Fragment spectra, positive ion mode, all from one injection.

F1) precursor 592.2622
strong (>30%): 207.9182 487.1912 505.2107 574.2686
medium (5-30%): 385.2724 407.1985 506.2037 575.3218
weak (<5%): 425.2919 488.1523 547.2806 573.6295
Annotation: Ion formula C28H44NNaO9P+; adduct and structure open. This scan alone may not settle the call. RT = 11.4 min

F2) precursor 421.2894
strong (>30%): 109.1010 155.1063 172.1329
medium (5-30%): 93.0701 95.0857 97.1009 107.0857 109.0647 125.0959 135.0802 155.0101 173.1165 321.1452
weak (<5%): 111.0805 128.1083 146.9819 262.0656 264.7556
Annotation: Low-mass fragments fit 109.1010 C8H13+, 107.0857 C8H11+, 97.1009 C7H13+, 95.0857 C7H11+, 93.0701 C7H9+. Ranked ion formulas (unconfirmed): C20H41N2O7+, score 0.43. RT = 11.4 min

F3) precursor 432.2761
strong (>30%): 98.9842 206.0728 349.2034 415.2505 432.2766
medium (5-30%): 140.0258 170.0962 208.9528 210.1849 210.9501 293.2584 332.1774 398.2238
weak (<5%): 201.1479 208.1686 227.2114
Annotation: Losses from the precursor: NH3 to 415.2505. Low-mass fragments fit 170.0962 C12H12N+. RT = 11.5 min

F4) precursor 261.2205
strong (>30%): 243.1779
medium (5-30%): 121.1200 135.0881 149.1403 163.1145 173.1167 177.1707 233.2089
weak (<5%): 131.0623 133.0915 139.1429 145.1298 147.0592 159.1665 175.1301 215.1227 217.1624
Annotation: Ion formula C18H29O+; adduct and structure open. This scan alone may not settle the call. Some main peaks are unassigned, so the spectrum may be mixed. RT = 11.6 min

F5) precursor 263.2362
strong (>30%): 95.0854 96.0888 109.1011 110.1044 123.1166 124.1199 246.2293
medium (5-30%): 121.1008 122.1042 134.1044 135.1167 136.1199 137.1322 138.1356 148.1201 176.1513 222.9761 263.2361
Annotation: Ion formula C18H31O+; adduct and structure open. Some main peaks are unassigned, so the spectrum may be mixed. RT = 11.8 min

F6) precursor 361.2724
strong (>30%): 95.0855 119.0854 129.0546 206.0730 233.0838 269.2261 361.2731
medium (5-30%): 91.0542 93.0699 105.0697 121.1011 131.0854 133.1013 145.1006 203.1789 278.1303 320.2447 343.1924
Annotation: Ion formula C23H37O3+; adduct and structure open. Estimated probability 1.00. RT = 11.9 min.
Peak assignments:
  361.2731 C23H37O3+ (precursor)
  269.2261 C20H29+ (loss of C3H8O3)
  203.1789 C15H23+
  145.1006 C11H13+
  133.1013 C10H13+
  131.0854 C10H11+
  129.0546 C6H9O3+
  121.1011 C9H13+
  119.0854 C9H11+
  105.0697 C8H9+
  95.0855 C7H11+
  93.0699 C7H9+
  91.0542 C7H7+

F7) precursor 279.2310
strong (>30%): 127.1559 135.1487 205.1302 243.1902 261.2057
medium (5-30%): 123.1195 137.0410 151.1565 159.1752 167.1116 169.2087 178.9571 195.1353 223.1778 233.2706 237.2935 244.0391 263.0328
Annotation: Ion formula C18H31O2+; adduct and structure open. This scan alone may not settle the call. Some main peaks are unassigned, so the spectrum may be mixed. RT = 12.2 min

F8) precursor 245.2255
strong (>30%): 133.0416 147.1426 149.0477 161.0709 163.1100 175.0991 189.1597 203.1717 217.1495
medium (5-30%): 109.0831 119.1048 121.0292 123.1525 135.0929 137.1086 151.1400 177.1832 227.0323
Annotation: Ion formula C18H29+; adduct and structure open. This scan alone may not settle the call. Some main peaks are unassigned, so the spectrum may be mixed. RT = 12.2 min

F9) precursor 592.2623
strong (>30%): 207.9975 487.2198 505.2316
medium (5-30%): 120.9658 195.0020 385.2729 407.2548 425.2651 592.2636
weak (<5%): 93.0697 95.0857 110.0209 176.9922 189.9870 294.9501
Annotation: Probably LPS 22:6, C28H44NO9P, as [M+Na]+. Estimated probability 0.78. RT = 12.3 min.
Peak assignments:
  592.2636 C28H44NNaO9P+ (precursor)
  505.2316 C25H39NaO7P+ (loss of C3H5NO2)
  207.9975 C3H8NNaO6P+
  195.0020 C3H9NaO6P+
  176.9922 C3H7NaO5P+
  110.0209 C3H5NNaO2+

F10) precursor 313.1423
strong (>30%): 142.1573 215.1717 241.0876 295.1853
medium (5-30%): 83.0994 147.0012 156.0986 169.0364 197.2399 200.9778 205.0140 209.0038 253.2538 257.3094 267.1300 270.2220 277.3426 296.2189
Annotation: Best ion formula, uncertain: C19H21O4+. This scan alone may not settle the call. RT = 12.4 min

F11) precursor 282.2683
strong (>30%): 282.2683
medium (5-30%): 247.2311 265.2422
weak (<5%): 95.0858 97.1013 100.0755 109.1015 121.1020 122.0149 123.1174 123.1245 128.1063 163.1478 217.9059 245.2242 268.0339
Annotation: Losses from the precursor: NH3 to 265.2422, H2O + NH3 to 247.2311. RT = 12.4 min

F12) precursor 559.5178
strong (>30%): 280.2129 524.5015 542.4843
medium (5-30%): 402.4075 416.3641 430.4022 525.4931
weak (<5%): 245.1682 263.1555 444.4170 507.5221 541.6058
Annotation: Best ion formula, uncertain: C36H67N2O2+. This scan alone may not settle the call. RT = 12.4 min

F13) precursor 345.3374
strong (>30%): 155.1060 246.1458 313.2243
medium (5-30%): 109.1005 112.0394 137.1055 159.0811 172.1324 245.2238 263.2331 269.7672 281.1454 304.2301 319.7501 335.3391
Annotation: Low-mass fragments fit 112.0394 C5H6NO2+, 109.1005 C8H13+. RT = 12.4 min

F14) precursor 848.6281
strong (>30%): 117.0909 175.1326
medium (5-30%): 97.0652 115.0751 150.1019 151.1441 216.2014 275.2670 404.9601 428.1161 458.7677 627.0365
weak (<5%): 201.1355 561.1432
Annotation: Likely CC(O)COC(C)COC(C)COC(C)COC(C)COC(C)COC(C)COC(C)COC(C)COC(C)COC(C)COC(C)COC(C)COC(C)CO (C42H86O15, [M+NH4]+). Likely class: Organooxygen compounds. Estimated probability 0.74. RT = 12.4 min.
Candidates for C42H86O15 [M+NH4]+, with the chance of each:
  CC(O)COC(C)COC(C)COC(C)COC(C)COC(C)COC(C)COC(C)COC(C)COC(C)COC(C)COC(C)COC(C)COC(C)CO: 74%
  not listed: 26%
Peak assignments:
  175.1326 C9H19O3+
  117.0909 C6H13O2+
  115.0751 C6H11O2+
  97.0652 C6H9O+

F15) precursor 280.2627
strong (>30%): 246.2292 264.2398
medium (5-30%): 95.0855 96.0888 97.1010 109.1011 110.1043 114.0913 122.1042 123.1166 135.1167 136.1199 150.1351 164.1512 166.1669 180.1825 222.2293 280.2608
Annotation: Ion formula C18H34NO+; adduct and structure open. This scan alone may not settle the call. Some main peaks are unassigned, so the spectrum may be mixed. RT = 12.5 min

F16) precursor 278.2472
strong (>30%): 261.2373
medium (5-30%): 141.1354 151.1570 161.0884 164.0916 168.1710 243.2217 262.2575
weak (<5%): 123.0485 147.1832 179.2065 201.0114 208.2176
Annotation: Ion formula C18H32NO+; adduct and structure open. This scan alone may not settle the call. Some main peaks are unassigned, so the spectrum may be mixed. RT = 12.6 min

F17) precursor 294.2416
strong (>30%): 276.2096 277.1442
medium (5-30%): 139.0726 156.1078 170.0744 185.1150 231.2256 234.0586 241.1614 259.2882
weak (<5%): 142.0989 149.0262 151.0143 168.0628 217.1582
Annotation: Best ion formula, uncertain: C18H32NO2+. This scan alone may not settle the call. Some main peaks are unassigned, so the spectrum may be mixed. RT = 12.9 min

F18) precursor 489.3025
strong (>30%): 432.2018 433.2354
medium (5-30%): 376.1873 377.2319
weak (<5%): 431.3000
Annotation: Best ion formula, uncertain: C29H44O4P+. What was isolated is the M+2 isotope of that ion. RT = 13.3 min

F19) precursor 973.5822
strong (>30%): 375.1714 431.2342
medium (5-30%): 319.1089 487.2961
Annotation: Best ion formula, uncertain: C58H87O8P2+. Estimated probability 0.83. RT = 13.4 min.
Candidates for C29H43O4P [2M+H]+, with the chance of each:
  CC(C)(C)c1cc2c(c(C(C)(C)C)c1)OP(=O)(O)Oc1c(cc(C(C)(C)C)cc1C(C)(C)C)C2: 30%
  not listed: 70%
Peak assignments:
  375.1714 C21H28O4P+
  319.1089 C17H20O4P+

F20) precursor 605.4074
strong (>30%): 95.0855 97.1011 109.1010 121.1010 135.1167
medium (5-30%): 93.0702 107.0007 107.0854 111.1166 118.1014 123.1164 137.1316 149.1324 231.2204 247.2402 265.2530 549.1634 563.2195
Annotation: Low-mass fragments fit 149.1324 C11H17+, 137.1316 C10H17+, 135.1167 C10H15+, 123.1164 C9H15+, 121.1010 C9H13+, 111.1166 C8H15+, 109.1010 C8H13+, 107.0854 C8H11+, 97.1011 C7H13+, 95.0855 C7H11+, 93.0702 C7H9+. RT = 13.4 min

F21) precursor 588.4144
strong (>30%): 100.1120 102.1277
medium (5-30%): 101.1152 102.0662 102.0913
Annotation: Low-mass fragments fit 102.1277 C6H16N+, 102.0913 C5H12NO+, 100.1120 C6H14N+. Ranked ion formulas (unconfirmed): C37H54N3O3+, score 0.15. RT = 13.5 min

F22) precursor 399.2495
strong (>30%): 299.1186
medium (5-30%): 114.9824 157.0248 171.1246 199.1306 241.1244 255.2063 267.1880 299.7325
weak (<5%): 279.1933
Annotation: Ion formula C18H40O7P+; adduct and structure open. This scan alone may not settle the call. Some main peaks are unassigned, so the spectrum may be mixed. RT = 13.6 min

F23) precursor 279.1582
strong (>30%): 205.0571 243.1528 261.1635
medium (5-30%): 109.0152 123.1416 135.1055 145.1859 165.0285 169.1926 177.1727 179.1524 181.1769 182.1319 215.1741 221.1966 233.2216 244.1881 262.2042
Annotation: Ion formula C16H23O4+; adduct and structure open. This scan alone may not settle the call. Some main peaks are unassigned, so the spectrum may be mixed. RT = 13.6 min

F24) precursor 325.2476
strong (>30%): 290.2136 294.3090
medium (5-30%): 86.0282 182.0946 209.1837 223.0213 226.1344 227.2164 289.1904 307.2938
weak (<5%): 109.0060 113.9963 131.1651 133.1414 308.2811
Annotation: Best ion formula, uncertain: C18H33N2O3+. This ion alone may not settle the call. RT = 14.0 min

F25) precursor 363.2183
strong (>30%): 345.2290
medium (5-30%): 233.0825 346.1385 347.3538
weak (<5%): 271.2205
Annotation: Best ion formula, uncertain: C21H32ClN2O+. Some main peaks are unassigned, so the spectrum may be mixed. RT = 14.2 min

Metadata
Source: Mus musculus
Mass spectrometer: LTQ Orbitrap Velos
Strain: C57BL/6J
Extract: MPLEx chloroform/methanol, lipid phase
Material: brain cortex
Method: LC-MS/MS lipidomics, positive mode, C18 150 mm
Time: 2 days
Treatment: West Nile virus E218A mutant
Study: Mouse cortex lipidome response to West Nile Virus
MassIVE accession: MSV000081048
